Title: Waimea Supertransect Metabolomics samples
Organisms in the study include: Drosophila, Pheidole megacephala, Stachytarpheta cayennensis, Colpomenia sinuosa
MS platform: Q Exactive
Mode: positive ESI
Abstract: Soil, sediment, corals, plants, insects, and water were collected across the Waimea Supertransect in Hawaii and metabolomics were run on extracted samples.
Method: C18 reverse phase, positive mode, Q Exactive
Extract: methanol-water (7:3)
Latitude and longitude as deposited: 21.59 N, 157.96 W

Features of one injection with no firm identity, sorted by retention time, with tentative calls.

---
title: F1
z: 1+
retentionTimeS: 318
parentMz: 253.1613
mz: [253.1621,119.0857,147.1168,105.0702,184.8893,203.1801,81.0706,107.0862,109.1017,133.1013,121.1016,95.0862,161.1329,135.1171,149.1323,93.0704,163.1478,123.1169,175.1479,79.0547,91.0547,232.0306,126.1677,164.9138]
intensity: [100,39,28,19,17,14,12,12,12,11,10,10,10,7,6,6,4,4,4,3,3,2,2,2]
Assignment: Best ion formula, uncertain: C15H25OS+. Estimated probability 0.58.
Peak assignments: 253.1621 C15H25OS+ (precursor); 203.1801 C15H23+ (loss of H2OS); 175.1479 C13H19+ (loss of C2H6OS); 163.1478 C12H19+ (loss of C3H6OS); 161.1329 C12H17+ (loss of C3H8OS); 149.1323 C11H17+ (loss of C4H8OS); 147.1168 C11H15+ (loss of C4H10OS); 135.1171 C10H15+ (loss of C5H10OS); 133.1013 C10H13+ (loss of C5H12OS); 123.1169 C9H15+ (loss of C6H10OS); 121.1016 C9H13+ (loss of C6H12OS); 119.0857 C9H11+ (loss of C6H14OS); 109.1017 C8H13+ (loss of C7H12OS); 107.0862 C8H11+ (loss of C7H14OS); 105.0702 C8H9+ (loss of C7H16OS); 95.0862 C7H11+ (loss of C8H14OS); 93.0704 C7H9+ (loss of C8H16OS); 91.0547 C7H7+ (loss of C8H18OS); 81.0706 C6H9+ (loss of C9H16OS); 79.0547 C6H7+ (loss of C9H18OS)

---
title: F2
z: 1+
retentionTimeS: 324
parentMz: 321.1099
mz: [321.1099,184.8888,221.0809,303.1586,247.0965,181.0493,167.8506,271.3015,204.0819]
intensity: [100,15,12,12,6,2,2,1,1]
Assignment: Composition C18H18NaO4+; not identified further. This ion alone may not settle the call.

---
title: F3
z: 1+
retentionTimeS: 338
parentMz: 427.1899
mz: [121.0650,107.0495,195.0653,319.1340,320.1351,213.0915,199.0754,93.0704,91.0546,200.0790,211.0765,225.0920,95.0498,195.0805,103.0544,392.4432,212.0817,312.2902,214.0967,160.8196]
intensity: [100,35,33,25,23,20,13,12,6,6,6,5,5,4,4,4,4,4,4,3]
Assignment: Ion C28H27O4+, likely [M+H]+ of C28H26O4; structure open. Estimated probability 0.72.
Peak assignments: 319.1340 C21H19O3+ (loss of C7H8O); 225.0920 C15H13O2+; 213.0915 C14H13O2+; 211.0765 C14H11O2+; 199.0754 C13H11O2+; 195.0805 C14H11O+; 195.0653 C10H11O4+; 121.0650 C8H9O+; 107.0495 C7H7O+; 95.0498 C6H7O+; 93.0704 C7H9+; 91.0546 C7H7+
Candidates for C28H26O4 [M+H]+, with the chance of each: Oc1cccc(CCc2ccc(O)c(-c3cc(CCc4cccc(O)c4)ccc3O)c2)c1 4%; Perrottetin E 2, Oc1cccc(CCc2ccc(Oc3cc(CCc4cccc(O)c4)ccc3O)cc2)c1 3%; Oc1ccc(CCc2ccc(Oc3cc(CCc4cccc(O)c4)ccc3O)cc2)cc1 3%; something else 90%

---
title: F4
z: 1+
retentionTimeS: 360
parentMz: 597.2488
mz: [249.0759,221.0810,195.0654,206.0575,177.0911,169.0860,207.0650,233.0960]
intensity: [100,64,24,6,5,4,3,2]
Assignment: Formula candidates: C36H37O8+, score 0.66. The first would be C36H36O8 as [M+H]+. Under C36H37O8+: fragments: 249.0759 C13H13O5+, 221.0810 C12H13O4+, 195.0654 C10H11O4+, 177.0911 C11H13O2+, 169.0860 C9H13O3+.

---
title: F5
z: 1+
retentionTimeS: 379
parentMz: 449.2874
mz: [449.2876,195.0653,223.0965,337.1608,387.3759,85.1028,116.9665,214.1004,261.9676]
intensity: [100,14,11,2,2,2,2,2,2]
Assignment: [M+Na]+ of C24H42O6, probably CC(C)(C)CC(C)(C)c1ccc(OCCOCCOCCOCCOCCO)cc1. Likely class: Benzene and substituted derivatives. This ion alone may not settle the call. Estimated probability 0.72.
Peak assignments: 449.2876 C24H42NaO6+ (precursor); 223.0965 C12H15O4+; 214.1004 C14H14O2+•; 195.0653 C10H11O4+

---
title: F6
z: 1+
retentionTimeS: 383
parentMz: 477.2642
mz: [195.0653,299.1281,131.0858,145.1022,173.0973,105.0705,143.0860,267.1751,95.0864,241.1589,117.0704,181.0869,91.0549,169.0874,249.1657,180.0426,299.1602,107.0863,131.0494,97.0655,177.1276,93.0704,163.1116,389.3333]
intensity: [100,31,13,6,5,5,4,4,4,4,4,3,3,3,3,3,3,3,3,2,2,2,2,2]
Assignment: Formula candidates: C30H37O5+, score 0.80. Under C30H37O5+: assigned ions: 299.1281 C18H19O4+, 267.1751 C19H23O+, 195.0653 C10H11O4+, 173.0973 C12H13O+, 145.1022 C11H13+, 143.0860 C11H11+, 131.0858 C10H11+, 105.0705 C8H9+, 95.0864 C7H11+.

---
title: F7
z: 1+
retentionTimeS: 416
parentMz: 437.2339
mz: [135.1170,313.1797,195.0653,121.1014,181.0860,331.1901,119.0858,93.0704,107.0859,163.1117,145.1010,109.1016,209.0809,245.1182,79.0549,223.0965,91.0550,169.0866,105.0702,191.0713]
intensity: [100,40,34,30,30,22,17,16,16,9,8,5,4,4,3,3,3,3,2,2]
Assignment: Formula candidates: C27H33O5+, score 0.34. Small ions: 145.1010 C11H13+, 135.1170 C10H15+, 121.1014 C9H13+, 119.0858 C9H11+, 109.1016 C8H13+, 107.0859 C8H11+, 93.0704 C7H9+.

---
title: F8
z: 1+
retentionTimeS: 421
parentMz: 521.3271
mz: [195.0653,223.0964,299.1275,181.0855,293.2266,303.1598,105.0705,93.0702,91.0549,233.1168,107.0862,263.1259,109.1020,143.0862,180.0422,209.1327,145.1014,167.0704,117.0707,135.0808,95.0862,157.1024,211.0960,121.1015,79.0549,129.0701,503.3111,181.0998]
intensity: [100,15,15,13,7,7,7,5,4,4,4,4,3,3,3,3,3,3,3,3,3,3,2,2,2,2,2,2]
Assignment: Best ion formula, uncertain: C33H45O5+. Estimated probability 0.56.
Peak assignments: 303.1598 C18H23O4+; 299.1275 C18H19O4+; 293.2266 C22H29+; 233.1168 C14H17O3+; 223.0964 C12H15O4+; 195.0653 C10H11O4+; 181.0855 C10H13O3+; 107.0862 C8H11+; 105.0705 C8H9+; 93.0702 C7H9+; 91.0549 C7H7+

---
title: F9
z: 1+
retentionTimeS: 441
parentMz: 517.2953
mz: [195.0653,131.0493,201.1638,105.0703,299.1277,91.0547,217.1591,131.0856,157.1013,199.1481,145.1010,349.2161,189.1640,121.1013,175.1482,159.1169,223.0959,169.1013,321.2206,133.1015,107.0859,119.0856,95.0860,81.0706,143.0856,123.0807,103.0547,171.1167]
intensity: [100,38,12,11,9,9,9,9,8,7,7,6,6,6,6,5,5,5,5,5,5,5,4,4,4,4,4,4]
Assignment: Formula candidates: C33H41O5+, score 0.72. Under C33H41O5+: fragment formulas: 349.2161 C24H29O2+, 321.2206 C23H29O+, 299.1277 C18H19O4+, 217.1591 C15H21O+, 201.1638 C15H21+, 199.1481 C15H19+, 195.0653 C10H11O4+, 189.1640 C14H21+, 175.1482 C13H19+, 171.1167 C13H15+, 169.1013 C13H13+, 159.1169 C12H15+, 157.1013 C12H13+, 145.1010 C11H13+, 143.0856 C11H11+, 133.1015 C10H13+, 131.0856 C10H11+, 131.0493 C9H7O+, 123.0807 C8H11O+, 121.1013 C9H13+, 119.0856 C9H11+, 107.0859 C8H11+, 105.0703 C8H9+, 103.0547 C8H7+, 95.0860 C7H11+, 91.0547 C7H7+, 81.0706 C6H9+.

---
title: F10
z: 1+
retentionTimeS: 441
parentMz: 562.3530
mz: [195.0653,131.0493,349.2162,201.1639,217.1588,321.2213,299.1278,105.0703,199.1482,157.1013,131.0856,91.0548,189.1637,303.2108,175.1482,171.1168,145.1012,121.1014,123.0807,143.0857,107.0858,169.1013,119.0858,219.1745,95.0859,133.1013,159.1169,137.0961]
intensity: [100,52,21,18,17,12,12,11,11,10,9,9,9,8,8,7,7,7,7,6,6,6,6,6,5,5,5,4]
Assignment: Formula candidates: C35H48NO5+, score 0.73. Under C35H48NO5+: fragments: 349.2162 C24H29O2+, 321.2213 C23H29O+, 303.2108 C23H27+, 299.1278 C18H19O4+, 219.1745 C15H23O+, 217.1588 C15H21O+, 201.1639 C15H21+, 199.1482 C15H19+, 195.0653 C10H11O4+, 189.1637 C14H21+, 175.1482 C13H19+, 171.1168 C13H15+, 169.1013 C13H13+, 159.1169 C12H15+, 157.1013 C12H13+, 145.1012 C11H13+, 143.0857 C11H11+, 137.0961 C9H13O+, 133.1013 C10H13+, 131.0856 C10H11+, 131.0493 C9H7O+, 123.0807 C8H11O+, 121.1014 C9H13+, 119.0858 C9H11+, 107.0858 C8H11+, 105.0703 C8H9+, 95.0859 C7H11+, 91.0548 C7H7+.

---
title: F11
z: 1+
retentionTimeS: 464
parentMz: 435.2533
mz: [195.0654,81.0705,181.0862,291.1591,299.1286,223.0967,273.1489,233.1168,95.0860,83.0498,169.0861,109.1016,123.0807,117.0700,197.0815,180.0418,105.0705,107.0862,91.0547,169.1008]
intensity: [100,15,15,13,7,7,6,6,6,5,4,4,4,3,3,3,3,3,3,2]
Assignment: Tentatively COc1c(C)c(O)c(C)c(O)c1C(=O)C1CC=C(CCC=C(C)C)CC1c1ccccc1 or a related isomer (C28H34O4, [M+H]+). Likely class: Diarylheptanoids. Estimated probability 0.50.
Peak assignments: 299.1286 C18H19O4+ (loss of C10H16); 291.1591 C17H23O4+ (loss of C11H12); 273.1489 C17H21O3+ (loss of C11H14O); 233.1168 C14H17O3+; 223.0967 C12H15O4+; 195.0654 C10H11O4+; 181.0862 C10H13O3+; 169.0861 C9H13O3+; 95.0860 C7H11+; 83.0498 C5H7O+; 81.0705 C6H9+
Candidates for C28H34O4 [M+H]+, with the chance of each: COc1c(C)c(O)c(C)c(O)c1C(=O)C1C(CC=C(C)C)C(C)=CCC1c1ccccc1 17%; COc1c(C)c(O)c(C)c(O)c1C(=O)C1CC=C(CCC=C(C)C)CC1c1ccccc1 16%; COc1c(C)c(O)c(C)c(O)c1C(=O)C1CC=C(C)C(CC=C(C)C)C1c1ccccc1 10%; COc1c(C)c(O)c(C)c(O)c1C(=O)C1CC(CCC=C(C)C)=CCC1c1ccccc1 7%; COc1cc(OC)c(C(=O)C2CC=C(CCC=C(C)C)CC2c2ccccc2)c(OC)c1 5%; something else 45%

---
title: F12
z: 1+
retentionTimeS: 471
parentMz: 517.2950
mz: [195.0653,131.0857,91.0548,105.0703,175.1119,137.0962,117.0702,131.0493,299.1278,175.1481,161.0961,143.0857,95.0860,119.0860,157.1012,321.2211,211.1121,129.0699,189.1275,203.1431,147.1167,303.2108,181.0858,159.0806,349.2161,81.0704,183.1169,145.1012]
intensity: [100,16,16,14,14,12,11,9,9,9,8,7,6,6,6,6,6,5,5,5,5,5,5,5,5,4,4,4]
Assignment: Formula candidates: C33H41O5+, score 0.75. Under C33H41O5+: main product ions: 349.2161 C24H29O2+, 321.2211 C23H29O+, 303.2108 C23H27+, 299.1278 C18H19O4+, 211.1121 C15H15O+, 203.1431 C14H19O+, 195.0653 C10H11O4+, 189.1275 C13H17O+, 183.1169 C14H15+, 181.0858 C10H13O3+, 175.1481 C13H19+, 175.1119 C12H15O+, 161.0961 C11H13O+, 159.0806 C11H11O+, 157.1012 C12H13+, 147.1167 C11H15+, 145.1012 C11H13+, 143.0857 C11H11+, 137.0962 C9H13O+, 131.0857 C10H11+, 131.0493 C9H7O+, 129.0699 C10H9+, 119.0860 C9H11+, 117.0702 C9H9+, 105.0703 C8H9+, 95.0860 C7H11+, 91.0548 C7H7+, 81.0704 C6H9+.

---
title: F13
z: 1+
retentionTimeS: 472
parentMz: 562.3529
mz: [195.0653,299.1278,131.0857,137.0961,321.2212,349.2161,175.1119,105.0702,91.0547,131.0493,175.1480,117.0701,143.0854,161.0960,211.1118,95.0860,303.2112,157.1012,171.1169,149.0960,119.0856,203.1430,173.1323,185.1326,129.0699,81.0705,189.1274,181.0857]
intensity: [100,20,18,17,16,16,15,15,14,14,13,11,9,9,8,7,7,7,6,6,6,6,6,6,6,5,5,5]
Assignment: Formula candidates: C35H48NO5+, score 0.72. Under C35H48NO5+: main product ions: 349.2161 C24H29O2+, 321.2212 C23H29O+, 303.2112 C23H27+, 299.1278 C18H19O4+, 211.1118 C15H15O+, 203.1430 C14H19O+, 195.0653 C10H11O4+, 189.1274 C13H17O+, 185.1326 C14H17+, 181.0857 C10H13O3+, 175.1480 C13H19+, 175.1119 C12H15O+, 173.1323 C13H17+, 171.1169 C13H15+, 161.0960 C11H13O+, 157.1012 C12H13+, 149.0960 C10H13O+, 143.0854 C11H11+, 137.0961 C9H13O+, 131.0857 C10H11+, 131.0493 C9H7O+, 129.0699 C10H9+, 119.0856 C9H11+, 117.0701 C9H9+, 105.0702 C8H9+, 95.0860 C7H11+, 91.0547 C7H7+, 81.0705 C6H9+.

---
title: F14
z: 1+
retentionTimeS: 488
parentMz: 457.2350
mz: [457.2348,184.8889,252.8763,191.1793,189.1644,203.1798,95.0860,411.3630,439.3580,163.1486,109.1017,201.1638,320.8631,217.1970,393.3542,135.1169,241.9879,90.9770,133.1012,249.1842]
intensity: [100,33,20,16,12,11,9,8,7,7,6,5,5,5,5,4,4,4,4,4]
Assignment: Composition C28H34NaO4+; not identified further. This ion alone may not settle the call.

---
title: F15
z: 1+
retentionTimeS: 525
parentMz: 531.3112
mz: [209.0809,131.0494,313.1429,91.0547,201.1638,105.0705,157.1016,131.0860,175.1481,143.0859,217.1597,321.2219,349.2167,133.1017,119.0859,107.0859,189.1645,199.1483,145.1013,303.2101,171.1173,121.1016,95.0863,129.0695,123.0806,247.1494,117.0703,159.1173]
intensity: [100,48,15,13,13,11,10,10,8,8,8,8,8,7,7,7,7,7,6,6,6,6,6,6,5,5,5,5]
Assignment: Formula candidates: C34H43O5+, score 0.71. Under C34H43O5+: fragment formulas: 349.2167 C24H29O2+, 321.2219 C23H29O+, 313.1429 C19H21O4+, 303.2101 C23H27+, 247.1494 C19H19+, 217.1597 C15H21O+, 209.0809 C11H13O4+, 201.1638 C15H21+, 199.1483 C15H19+, 189.1645 C14H21+, 175.1481 C13H19+, 171.1173 C13H15+, 159.1173 C12H15+, 157.1016 C12H13+, 145.1013 C11H13+, 143.0859 C11H11+, 133.1017 C10H13+, 131.0860 C10H11+, 131.0494 C9H7O+, 129.0695 C10H9+, 123.0806 C8H11O+, 121.1016 C9H13+, 119.0859 C9H11+, 117.0703 C9H9+, 107.0859 C8H11+, 105.0705 C8H9+, 95.0863 C7H11+, 91.0547 C7H7+.

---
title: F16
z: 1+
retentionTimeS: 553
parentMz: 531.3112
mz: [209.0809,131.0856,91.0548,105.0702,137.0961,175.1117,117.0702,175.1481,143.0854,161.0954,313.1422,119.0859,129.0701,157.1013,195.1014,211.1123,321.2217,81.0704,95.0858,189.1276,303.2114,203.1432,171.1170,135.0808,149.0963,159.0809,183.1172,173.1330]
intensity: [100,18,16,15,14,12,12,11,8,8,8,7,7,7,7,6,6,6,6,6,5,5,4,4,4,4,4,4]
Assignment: Best ion formula, uncertain: C26H47N2O7S+. This spectrum alone may not be enough to confirm it. Estimated probability 0.62.
Peak assignments: 313.1422 C11H25N2O6S+; 209.0809 C11H13O4+; 203.1432 C14H19O+; 195.1014 C11H15O3+; 189.1276 C13H17O+; 175.1481 C13H19+; 175.1117 C12H15O+; 171.1170 C13H15+; 159.0809 C11H11O+; 157.1013 C12H13+; 149.0963 C10H13O+; 143.0854 C11H11+; 137.0961 C9H13O+; 135.0808 C9H11O+; 131.0856 C10H11+; 129.0701 C10H9+; 119.0859 C9H11+; 117.0702 C9H9+; 105.0702 C8H9+; 95.0858 C7H11+; 91.0548 C7H7+; 81.0704 C6H9+

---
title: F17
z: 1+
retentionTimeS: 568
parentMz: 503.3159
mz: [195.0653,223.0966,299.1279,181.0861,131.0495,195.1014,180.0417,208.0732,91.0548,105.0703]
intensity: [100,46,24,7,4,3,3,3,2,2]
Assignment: Formula candidates: C33H43O4+, score 0.79. Under C33H43O4+: assigned ions: 299.1279 C18H19O4+, 223.0966 C12H15O4+, 195.0653 C10H11O4+, 181.0861 C10H13O3+.

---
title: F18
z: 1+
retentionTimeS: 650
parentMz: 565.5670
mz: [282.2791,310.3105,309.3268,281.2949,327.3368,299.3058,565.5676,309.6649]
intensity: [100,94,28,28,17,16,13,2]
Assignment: [M+H]+ of C36H72N2O2; probably N-[2-(hexadecanoylamino)ethyl]octadecanamide, CCCCCCCCCCCCCCCCCC(=O)NCCNC(=O)CCCCCCCCCCCCCCC or a near isomer. Likely class: Fatty Acyls. Estimated probability 0.73.
Peak assignments: 565.5676 C36H73N2O2+ (precursor); 327.3368 C20H43N2O+; 310.3105 C20H40NO+; 309.3268 C20H41N2+; 299.3058 C18H39N2O+; 282.2791 C18H36NO+; 281.2949 C18H37N2+
Candidates for C36H72N2O2 [M+H]+, with the chance of each: N-[2-(hexadecanoylamino)ethyl]octadecanamide, CCCCCCCCCCCCCCCCCC(=O)NCCNC(=O)CCCCCCCCCCCCCCC 73%; something else 27%

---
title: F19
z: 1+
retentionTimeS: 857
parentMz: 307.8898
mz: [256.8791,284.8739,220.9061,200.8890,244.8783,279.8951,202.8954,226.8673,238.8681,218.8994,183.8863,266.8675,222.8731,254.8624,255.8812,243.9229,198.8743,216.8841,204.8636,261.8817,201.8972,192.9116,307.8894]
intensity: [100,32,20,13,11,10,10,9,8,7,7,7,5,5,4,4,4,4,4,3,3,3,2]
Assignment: Likely inorganic or metal-containing ion. Estimated probability 0.80.
